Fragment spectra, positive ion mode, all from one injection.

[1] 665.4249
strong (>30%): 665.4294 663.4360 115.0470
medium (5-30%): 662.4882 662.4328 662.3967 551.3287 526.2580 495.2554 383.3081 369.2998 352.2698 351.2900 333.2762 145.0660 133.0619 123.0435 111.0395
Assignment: No formula scored well. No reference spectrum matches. Elutes at 4.1 min.

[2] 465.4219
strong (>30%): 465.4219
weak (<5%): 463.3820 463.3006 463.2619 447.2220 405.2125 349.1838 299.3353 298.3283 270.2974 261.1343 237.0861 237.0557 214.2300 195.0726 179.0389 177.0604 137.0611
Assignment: No formula scored well. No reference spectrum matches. Elutes at 6.2 min.

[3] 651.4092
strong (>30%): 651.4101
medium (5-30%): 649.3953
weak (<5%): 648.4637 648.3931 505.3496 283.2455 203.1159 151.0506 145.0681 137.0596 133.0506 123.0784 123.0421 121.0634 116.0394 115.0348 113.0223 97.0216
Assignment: Neutral losses: C6H10O4 to 505.3496. Fragments with one fitting formula: 133.0506 C6H5N4+. No formula scored well. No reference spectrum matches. Elutes at 4.0 min.

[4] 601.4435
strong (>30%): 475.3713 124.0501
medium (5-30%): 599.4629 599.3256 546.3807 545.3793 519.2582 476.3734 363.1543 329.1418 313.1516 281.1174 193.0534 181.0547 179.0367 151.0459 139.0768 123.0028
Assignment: Fragments with one fitting formula: 124.0501 C5H6N3O+. No formula scored well. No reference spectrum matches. Elutes at 5.9 min.

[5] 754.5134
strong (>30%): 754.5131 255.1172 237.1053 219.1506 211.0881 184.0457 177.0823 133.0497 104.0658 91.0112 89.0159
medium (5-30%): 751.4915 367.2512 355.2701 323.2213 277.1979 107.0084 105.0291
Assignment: Fragments with one fitting formula: 133.0497 C5H9O4+. No formula scored well. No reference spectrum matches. Elutes at 3.8 min.

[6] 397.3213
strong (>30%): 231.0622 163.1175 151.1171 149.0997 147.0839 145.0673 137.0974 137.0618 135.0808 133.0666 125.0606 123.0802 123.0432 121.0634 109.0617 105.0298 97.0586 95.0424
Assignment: Fragments with one fitting formula: 135.0808 C9H11O+, 123.0802 C8H11O+. No formula scored well. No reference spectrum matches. Elutes at 3.6 min.

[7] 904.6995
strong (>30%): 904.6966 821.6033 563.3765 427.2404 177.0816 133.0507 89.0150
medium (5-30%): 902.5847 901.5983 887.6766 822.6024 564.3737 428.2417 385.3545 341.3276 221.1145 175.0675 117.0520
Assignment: Fragments with one fitting formula: 133.0507 C6H5N4+. No formula scored well. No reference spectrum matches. Elutes at 4.5 min.

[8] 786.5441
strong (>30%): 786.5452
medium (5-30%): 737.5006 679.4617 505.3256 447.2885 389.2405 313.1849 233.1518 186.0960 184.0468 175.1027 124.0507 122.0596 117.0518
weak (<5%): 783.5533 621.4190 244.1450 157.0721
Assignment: Fragments with one fitting formula: 124.0507 C5H6N3O+, 122.0596 C7H8NO+. No formula scored well. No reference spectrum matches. Elutes at 4.8 min.

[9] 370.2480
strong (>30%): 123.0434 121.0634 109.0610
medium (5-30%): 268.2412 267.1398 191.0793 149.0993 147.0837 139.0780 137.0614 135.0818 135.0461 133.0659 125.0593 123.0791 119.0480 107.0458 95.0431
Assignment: Fragments with one fitting formula: 125.0593 C7H9O2+. No formula scored well. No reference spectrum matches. Elutes at 3.2 min.

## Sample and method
Organism: Pseudo-nitzschia multistriata
Mass spectrometer: impact HD
Preparation in this study: Cells dried and extracted with methanol; supernatants extracted by C18 solid phase extraction and eluted with methanol. UPLC Kinetex C18 column, Bruker Maxis Impact Q-TOF, ESI positive mode.
Extract: methanol; C18 solid phase extraction
Material: culture supernatant (exometabolome)
Project: Pseudo-nitzschia multistriata
Repository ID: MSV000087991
